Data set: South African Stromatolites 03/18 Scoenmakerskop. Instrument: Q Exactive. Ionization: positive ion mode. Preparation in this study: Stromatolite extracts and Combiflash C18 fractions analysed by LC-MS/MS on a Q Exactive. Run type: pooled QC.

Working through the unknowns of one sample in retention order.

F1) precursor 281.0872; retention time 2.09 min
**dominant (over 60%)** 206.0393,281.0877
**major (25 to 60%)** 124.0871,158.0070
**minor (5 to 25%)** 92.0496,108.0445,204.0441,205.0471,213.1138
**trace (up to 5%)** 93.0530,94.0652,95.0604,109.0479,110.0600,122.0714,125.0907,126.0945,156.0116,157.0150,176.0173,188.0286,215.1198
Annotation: By mass alone: 124.0871 C6H10N3+, 108.0445 C6H6NO+, 92.0496 C6H6N+.

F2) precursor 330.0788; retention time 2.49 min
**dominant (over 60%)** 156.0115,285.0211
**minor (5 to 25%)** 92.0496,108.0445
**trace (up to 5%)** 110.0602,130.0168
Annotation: Ranked ion formulas (unconfirmed): C9H20N3O6S2+ (100% of fragment height); C17H16NO4S+ (94% of fragment height). Losses from the precursor: C2H7N to 285.0211. By mass alone: 108.0445 C6H6NO+, 92.0496 C6H6N+.

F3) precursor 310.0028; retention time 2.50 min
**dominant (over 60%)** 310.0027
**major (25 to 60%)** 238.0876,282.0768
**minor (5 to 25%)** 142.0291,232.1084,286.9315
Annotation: The ion is C10H10ClN3NaO3S+. Another ion of the same compound would help confirm this.

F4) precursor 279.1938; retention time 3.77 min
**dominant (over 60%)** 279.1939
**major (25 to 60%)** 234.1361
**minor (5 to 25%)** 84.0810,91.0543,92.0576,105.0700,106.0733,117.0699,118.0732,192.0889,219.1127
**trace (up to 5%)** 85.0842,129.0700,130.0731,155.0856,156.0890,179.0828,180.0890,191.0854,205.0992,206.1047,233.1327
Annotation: Losses from the precursor: C2H7N to 234.1361. By mass alone: 117.0699 C9H9+, 105.0700 C8H9+, 91.0543 C7H7+, 84.0810 C5H10N+. Possible markers: 91.0543 (benzyl or tropylium).

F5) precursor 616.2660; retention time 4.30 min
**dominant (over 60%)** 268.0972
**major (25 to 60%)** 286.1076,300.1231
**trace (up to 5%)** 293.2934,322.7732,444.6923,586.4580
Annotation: Ranked ion formulas (unconfirmed): C34H38N3O8+ (83% of fragment height).

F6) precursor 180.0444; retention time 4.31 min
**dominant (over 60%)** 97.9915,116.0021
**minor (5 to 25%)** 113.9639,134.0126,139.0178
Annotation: Reads as calcium adduct ion (CaC6H10N3O+). Confidence 0.79.

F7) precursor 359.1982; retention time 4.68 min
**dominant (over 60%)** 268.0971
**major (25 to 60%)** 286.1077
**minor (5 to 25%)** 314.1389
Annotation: Best ion formula, uncertain: C20H27N2O4+. Some main peaks are unassigned, so the spectrum may be mixed.

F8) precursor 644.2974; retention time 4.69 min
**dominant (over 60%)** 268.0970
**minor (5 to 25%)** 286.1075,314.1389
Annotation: Best ion formula, uncertain: C36H42N3O8+. Another ion of the same compound would help confirm this. Confidence 0.89.
Annotated peaks: 268.0970: C16H14NO3+; 286.1075: C16H16NO4+; 314.1389: C18H20NO4+

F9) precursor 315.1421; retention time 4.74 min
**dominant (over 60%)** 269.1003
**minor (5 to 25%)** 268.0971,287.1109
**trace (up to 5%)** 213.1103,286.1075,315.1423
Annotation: Ranked ion formulas (unconfirmed): C19H23O2S+ (69% of fragment height); C13H24NaO7+ (75% of fragment height). Losses from the precursor: C2H4 to 287.1109, C2H6O to 269.1003.

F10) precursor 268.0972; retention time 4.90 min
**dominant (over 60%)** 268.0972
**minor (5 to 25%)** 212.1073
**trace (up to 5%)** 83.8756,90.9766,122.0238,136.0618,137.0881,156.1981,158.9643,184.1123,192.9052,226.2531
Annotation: Best ion formula, uncertain: C16H14NO3+. Class: Coumarins and derivatives. This scan alone may not settle the call. Confidence 0.85.
Candidates for C16H15NO4 [M+H-H2O]+, with the chance of each: Coumarin 343, O=C(O)c1cc2cc3c4c(c2oc1=O)CCCN4CCC3, p=30%; none of these, p=70%
Annotated peaks: 122.0238: C6H4NO2+; 184.1123: C13H14N+ loss of C3O3; 212.1073: C14H14NO+ loss of C2O2; 268.0972: C16H14NO3+ precursor

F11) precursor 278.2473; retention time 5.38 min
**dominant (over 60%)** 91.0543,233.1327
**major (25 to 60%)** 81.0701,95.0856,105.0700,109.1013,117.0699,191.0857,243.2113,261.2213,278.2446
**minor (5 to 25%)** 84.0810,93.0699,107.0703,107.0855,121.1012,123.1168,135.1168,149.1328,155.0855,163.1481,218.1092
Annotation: Best ion formula, uncertain: C18H32NO+. Confidence 0.69.
Annotated peaks: 81.0701: C6H9+; 84.0810: C5H10N+; 91.0543: C7H7+; 93.0699: C7H9+; 95.0856: C7H11+; 105.0700: C8H9+; 107.0855: C8H11+; 109.1013: C8H13+; 117.0699: C9H9+; 121.1012: C9H13+; 123.1168: C9H15+; 135.1168: C10H15+; 149.1328: C11H17+; 163.1481: C12H19+; 243.2113: C18H27+ loss of H2O + NH3; 261.2213: C18H29O+ loss of NH3

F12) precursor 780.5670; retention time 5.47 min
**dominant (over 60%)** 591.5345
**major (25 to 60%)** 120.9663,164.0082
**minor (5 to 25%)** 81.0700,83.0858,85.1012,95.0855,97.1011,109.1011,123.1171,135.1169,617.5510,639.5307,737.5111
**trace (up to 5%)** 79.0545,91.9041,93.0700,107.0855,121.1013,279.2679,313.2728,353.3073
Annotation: By mass alone: 135.1169 C10H15+, 123.1171 C9H15+, 109.1011 C8H13+, 97.1011 C7H13+, 95.0855 C7H11+, 85.1012 C6H13+, 83.0858 C6H11+, 81.0700 C6H9+.

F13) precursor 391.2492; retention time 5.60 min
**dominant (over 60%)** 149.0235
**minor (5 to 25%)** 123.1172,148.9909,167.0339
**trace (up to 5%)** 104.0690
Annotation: Best ion formula, uncertain: C23H35O5+. Confidence 0.90.
Annotated peaks: 123.1172: C9H15+; 149.0235: C8H5O3+; 167.0339: C8H7O4+

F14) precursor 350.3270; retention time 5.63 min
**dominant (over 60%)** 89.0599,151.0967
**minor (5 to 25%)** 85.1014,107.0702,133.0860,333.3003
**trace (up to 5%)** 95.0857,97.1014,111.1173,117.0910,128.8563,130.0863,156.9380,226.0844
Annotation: Tentatively 2-[2-(2-tridecoxyethoxy)ethoxy]ethanol, CCCCCCCCCCCCCOCCOCCOCCO or a related isomer (C19H40O4, [M+NH4]+). Confidence 0.58.
Candidates for C19H40O4 [M+NH4]+, with the chance of each: 2-[2-(2-tridecoxyethoxy)ethoxy]ethanol, CCCCCCCCCCCCCOCCOCCOCCO, p=58%; none of these, p=42%
Annotated peaks: 85.1014: C6H13+; 107.0702: C4H11O3+; 151.0967: C6H15O4+; 333.3003: C19H41O4+ loss of NH3

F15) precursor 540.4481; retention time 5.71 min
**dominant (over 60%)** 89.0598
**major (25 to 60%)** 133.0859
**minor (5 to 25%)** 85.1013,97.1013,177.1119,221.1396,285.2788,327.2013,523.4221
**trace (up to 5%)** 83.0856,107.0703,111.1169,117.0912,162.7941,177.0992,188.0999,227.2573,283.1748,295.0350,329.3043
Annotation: Tentatively CCCCCCCCCCCCCCOCCOCCOCCOCCOCCOCCOCCO or a related isomer (C28H58O8, [M+NH4]+). Class: Organooxygen compounds. Confidence 0.52.
Candidates for C28H58O8 [M+NH4]+, with the chance of each: CCCCCCCCCCCCCCOCCOCCOCCOCCOCCOCCOCCO, p=52%; none of these, p=48%
Annotated peaks: 85.1013: C6H13+; 97.1013: C7H13+; 283.1748: C12H27O7+; 285.2788: C18H37O2+; 327.2013: C14H31O8+; 523.4221: C28H59O8+ loss of NH3

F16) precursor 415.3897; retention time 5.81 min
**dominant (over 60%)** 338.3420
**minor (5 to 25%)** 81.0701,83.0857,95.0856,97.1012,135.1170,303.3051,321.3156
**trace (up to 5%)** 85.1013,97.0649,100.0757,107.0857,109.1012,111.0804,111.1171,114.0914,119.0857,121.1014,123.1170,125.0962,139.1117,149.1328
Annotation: Best ion formula, uncertain: C24H51N2O3+. Confidence 0.76.
Annotated peaks: 81.0701: C6H9+; 83.0857: C6H11+; 95.0856: C7H11+; 97.1012: C7H13+; 135.1170: C10H15+; 303.3051: C22H39+; 321.3156: C22H41O+ loss of C2H10N2O2; 338.3420: C22H44NO+ loss of C2H7NO2

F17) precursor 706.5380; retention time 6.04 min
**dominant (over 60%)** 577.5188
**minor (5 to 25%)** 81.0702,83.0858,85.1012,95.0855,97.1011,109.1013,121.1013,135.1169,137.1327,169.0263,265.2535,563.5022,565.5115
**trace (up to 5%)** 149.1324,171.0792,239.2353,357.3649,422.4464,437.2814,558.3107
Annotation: Likely formula C38H73O8P ([M+NH4]+, ion C38H77NO8P+). Confidence 0.74.
Candidates for C38H73O8P [M+NH4]+, with the chance of each: CCCCCCCCC=CCCCCCCCC(=O)OC(COC(=O)CCCCCCCCCCCCCCC)COP(=O)(O)OC, p=30%; CCCCCCCCCC=CCCCCCCCC(=O)OC(COC(=O)CCCCCCCCCCCCCC)COP(=O)(O)OC, p=4%; CCCCCCCC=CCCCCCCCC(=O)OC(COC(=O)CCCCCCCCCCCCCCCC)COP(=O)(O)OC, p=3%; CCCCCCCCC=CCCCCCCCCCC(=O)OC(COC(=O)CCCCCCCCCCCCC)COP(=O)(O)OC, p=3%; CCCCCCCCC=CCCCCCCCC(=O)OCC(COP(=O)(O)OC)OC(=O)CCCCCCCCCCCCCCC (in silico), p=3%; none of these, p=57%
Annotated peaks: 81.0702: C6H9+; 83.0858: C6H11+; 85.1012: C6H13+; 95.0855: C7H11+; 97.1011: C7H13+; 109.1013: C8H13+; 121.1013: C9H13+; 135.1169: C10H15+; 137.1327: C10H17+; 169.0263: C4H10O5P+; 265.2535: C18H33O+; 563.5022: C36H67O4+; 577.5188: C37H69O4+

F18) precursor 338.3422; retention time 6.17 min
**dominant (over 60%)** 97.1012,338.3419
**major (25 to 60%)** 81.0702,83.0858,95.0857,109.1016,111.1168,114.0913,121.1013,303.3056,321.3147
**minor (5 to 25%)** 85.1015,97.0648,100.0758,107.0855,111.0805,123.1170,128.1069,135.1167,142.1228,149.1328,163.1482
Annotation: Likely formula C22H43NO ([M+H]+, ion C22H44NO+). Class: Fatty Acyls. Confidence 0.97.
Annotated peaks: 81.0702: C6H9+; 83.0858: C6H11+; 85.1015: C6H13+; 95.0857: C7H11+; 97.0648: C6H9O+; 97.1012: C7H13+; 100.0758: C5H10NO+; 107.0855: C8H11+; 109.1016: C8H13+; 111.0805: C7H11O+; 111.1168: C8H15+; 114.0913: C6H12NO+; 121.1013: C9H13+; 123.1170: C9H15+; 128.1069: C7H14NO+; 135.1167: C10H15+; 142.1228: C8H16NO+; 149.1328: C11H17+; 163.1482: C12H19+; 303.3056: C22H39+ loss of H2O + NH3; 321.3147: C22H41O+ loss of NH3; 338.3419: C22H44NO+ precursor

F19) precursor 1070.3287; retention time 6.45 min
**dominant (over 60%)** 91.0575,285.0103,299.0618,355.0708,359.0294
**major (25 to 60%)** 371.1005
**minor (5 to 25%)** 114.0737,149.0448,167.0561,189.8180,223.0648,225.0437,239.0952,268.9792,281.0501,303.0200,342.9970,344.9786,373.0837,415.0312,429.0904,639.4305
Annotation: Reads as siloxane background ion. Confidence 0.95.

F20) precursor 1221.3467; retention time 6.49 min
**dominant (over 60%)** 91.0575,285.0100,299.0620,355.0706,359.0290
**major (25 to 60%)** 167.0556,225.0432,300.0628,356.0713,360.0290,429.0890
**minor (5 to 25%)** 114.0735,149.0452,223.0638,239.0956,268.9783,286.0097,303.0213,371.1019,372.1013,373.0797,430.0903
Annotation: Reads as siloxane background ion. Confidence 0.95.

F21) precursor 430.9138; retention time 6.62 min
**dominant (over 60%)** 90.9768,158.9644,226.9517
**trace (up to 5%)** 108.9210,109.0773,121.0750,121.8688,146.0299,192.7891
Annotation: Reads as salt cluster ion (C6H6O12Na7+). Confidence 0.84.

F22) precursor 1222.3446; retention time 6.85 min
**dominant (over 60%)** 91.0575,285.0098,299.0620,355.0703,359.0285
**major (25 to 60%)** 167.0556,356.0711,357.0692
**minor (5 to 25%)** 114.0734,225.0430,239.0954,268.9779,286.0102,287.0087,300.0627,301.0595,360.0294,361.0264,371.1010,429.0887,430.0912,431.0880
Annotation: Reads as siloxane background ion. Confidence 0.95.
